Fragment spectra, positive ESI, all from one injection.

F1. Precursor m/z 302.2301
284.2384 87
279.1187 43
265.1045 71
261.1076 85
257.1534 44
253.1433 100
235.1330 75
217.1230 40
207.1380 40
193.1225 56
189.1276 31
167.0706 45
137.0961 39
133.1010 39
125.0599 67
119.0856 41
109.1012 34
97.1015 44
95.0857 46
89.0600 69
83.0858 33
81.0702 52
By mass alone: 97.1015 C7H13+, 95.0857 C7H11+, 89.0600 C4H9O2+, 83.0858 C6H11+, 81.0702 C6H9+. It comes off at 8.0 min.

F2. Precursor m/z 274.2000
239.1644 23 C14H23O3+ (loss of H2O + NH3)
225.1488 100 C13H21O3+ (loss of CH7NO)
207.1380 48 C13H19O2+ (loss of CH9NO2)
193.1225 37 C12H17O2+ (loss of C2H11NO2)
175.1117 20 C12H15O+ (loss of C2H13NO3)
161.1328 47 C12H17+
161.0811 31 C7H13O4+
157.0862 40 C8H13O3+
151.1119 37
147.1171 32 C11H15+
143.0705 30 C7H11O3+
133.1013 23 C10H13+
129.0548 24 C6H9O3+
123.0805 52 C8H11O+
115.0754 32 C6H11O2+
113.0598 67 C6H9O2+
111.0442 52 C6H7O2+
99.0442 63 C5H7O2+
95.0856 63 C7H11+
89.0599 20
85.0650 85 C5H9O+
81.0701 25 C6H9+
Best ion formula, uncertain: C14H28NO4+. A better scan would help confirm this. It comes off at 8.1 min.

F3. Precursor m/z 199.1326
159.1576 14
158.1542 100
149.0962 6 C10H13O+ (loss of CH6O2)
146.9614 9
139.1118 33 C9H15O+ (loss of C2H4O2)
131.0856 9 C10H11+ (loss of CH8O3)
128.9508 13
125.0026 6
122.1046 8
121.1013 63 C9H13+ (loss of C2H6O3)
111.1170 9 C8H15+ (loss of C3H4O3)
111.0441 6 C6H7O2+ (loss of C5H12O)
107.0856 12 C8H11+ (loss of C3H8O3)
102.0914 11
97.1013 23 C7H13+
97.0649 19 C6H9O+
95.0856 27 C7H11+
94.0732 4
93.0700 44 C7H9+
83.0494 11 C5H7O+
81.0701 37 C6H9+
79.0545 19 C6H7+
Composition C11H19O3+; not identified further. It comes off at 8.1 min.

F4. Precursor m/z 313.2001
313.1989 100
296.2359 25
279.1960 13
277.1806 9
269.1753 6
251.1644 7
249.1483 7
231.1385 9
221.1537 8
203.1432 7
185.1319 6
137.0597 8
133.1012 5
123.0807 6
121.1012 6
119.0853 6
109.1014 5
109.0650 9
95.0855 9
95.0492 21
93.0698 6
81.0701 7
By mass alone: 133.1012 C10H13+, 123.0807 C8H11O+, 121.1012 C9H13+, 119.0853 C9H11+, 109.1014 C8H13+, 95.0855 C7H11+, 93.0698 C7H9+, 81.0701 C6H9+. It comes off at 8.1 min.

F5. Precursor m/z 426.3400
392.3088 19
391.3058 57 C21H43O6+ (loss of H2O + NH3)
241.2160 4
240.1530 5
239.1489 36 C10H23O6+
177.1125 13 C8H17O4+
140.0685 5
134.0897 5
133.0860 74 C6H13O3+
123.1170 5 C9H15+
111.1171 8 C8H15+
109.1017 8 C8H13+
107.0857 4 C8H11+
107.0707 4 C4H11O3+
101.0600 5 C5H9O2+
97.1014 37 C7H13+
95.0856 12 C7H11+
90.0632 4
89.0599 100 C4H9O2+
87.0444 6 C4H7O2+
83.0857 21 C6H11+
81.0703 9 C6H9+
Likely formula C21H44O7 ([M+NH4]+, ion C21H48NO7+). It comes off at 8.1 min.
Structure candidates for C21H44O7 [M+NH4]+, most likely first: CCCCCCCCCC(O)COCCOCCOCCOCCOCCO: 0.14 | OCCCCCCCCCCCOCCOCCOCCOCCOCCO (in silico): 0.09 | something else: 0.77

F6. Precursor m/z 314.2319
297.2363 25
296.2367 100
279.1953 20 C17H27O3+ (loss of H2O + NH3)
270.1786 21
269.1753 75 C15H25O4+ (loss of C2H7N)
265.1441 30
251.1645 61 C15H23O3+ (loss of C2H9NO)
233.1536 42 C15H21O2+ (loss of C2H11NO2)
191.1072 21
187.1124 21
167.0704 27 C9H11O3+
133.1015 22 C10H13+
127.0753 29 C7H11O2+
123.0806 32 C8H11O+
119.0855 25 C9H11+
111.0440 25 C6H7O2+
109.1013 35 C8H13+
109.0650 43 C7H9O+
107.0858 28 C8H11+
95.0856 31 C7H11+
95.0493 27 C6H7O+
81.0702 36 C6H9+
Best ion formula, uncertain: C17H32NO4+. This ion alone may not settle the call. It comes off at 8.2 min.

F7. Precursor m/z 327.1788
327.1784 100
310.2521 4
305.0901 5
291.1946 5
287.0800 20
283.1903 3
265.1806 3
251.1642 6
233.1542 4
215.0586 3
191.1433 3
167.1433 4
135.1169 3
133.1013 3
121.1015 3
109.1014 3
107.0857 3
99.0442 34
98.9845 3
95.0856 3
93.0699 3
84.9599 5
By mass alone: 167.1433 C11H19O+, 135.1169 C10H15+, 133.1013 C10H13+, 121.1015 C9H13+, 109.1014 C8H13+, 107.0857 C8H11+, 95.0856 C7H11+, 93.0699 C7H9+. It comes off at 8.2 min.

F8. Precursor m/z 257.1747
257.1748 12 C14H25O4+ precursor
240.1678 9
239.1643 40 C14H23O3+ (loss of H2O)
222.1573 23
221.1540 100 C14H21O2+ (loss of 2 H2O)
203.1433 12 C14H19O+ (loss of 3 H2O)
193.1588 14 C13H21O+ (loss of CH2O2 + H2O)
185.1326 14 C14H17+ (loss of H8O4)
176.1519 5
175.1483 23 C13H19+ (loss of CH6O4)
167.0704 9
161.1328 5 C12H17+ (loss of C2H8O4)
149.0600 5
147.1169 5 C11H15+
137.0961 8 C9H13O+
135.1167 5 C10H15+
133.1012 6 C10H13+
123.0805 12 C8H11O+
119.0857 10 C9H11+
109.1013 6 C8H13+
95.0856 9 C7H11+
81.0701 6 C6H9+
Likely formula C14H24O4 ([M+H]+, ion C14H25O4+). It comes off at 8.2 min.

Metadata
Source given for the study: environmental samples
Acquired on: Q Exactive
Study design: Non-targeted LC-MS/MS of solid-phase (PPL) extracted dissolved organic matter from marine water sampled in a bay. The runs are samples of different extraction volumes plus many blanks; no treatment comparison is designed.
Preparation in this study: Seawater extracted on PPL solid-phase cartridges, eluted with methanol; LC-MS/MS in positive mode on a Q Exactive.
Material: seawater dissolved organic matter
Method: positive mode
Extract: PPL solid-phase extraction
Project: Marine DOM Hawaii K-Bay Survey
